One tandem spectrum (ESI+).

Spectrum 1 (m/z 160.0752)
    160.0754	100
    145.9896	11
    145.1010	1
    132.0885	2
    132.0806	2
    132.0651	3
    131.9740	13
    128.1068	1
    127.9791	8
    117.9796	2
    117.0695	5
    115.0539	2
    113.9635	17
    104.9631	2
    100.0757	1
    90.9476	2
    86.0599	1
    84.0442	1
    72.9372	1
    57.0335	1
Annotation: Best ion formula, uncertain: C10H10NO+. Observed at 13.8 min.

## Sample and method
MS platform: Q Exactive HF
Method: LC-HRMS Q Exactive HF, positive mode
Material: river surface water
Setting: river, Luxembourg monitoring
Extract: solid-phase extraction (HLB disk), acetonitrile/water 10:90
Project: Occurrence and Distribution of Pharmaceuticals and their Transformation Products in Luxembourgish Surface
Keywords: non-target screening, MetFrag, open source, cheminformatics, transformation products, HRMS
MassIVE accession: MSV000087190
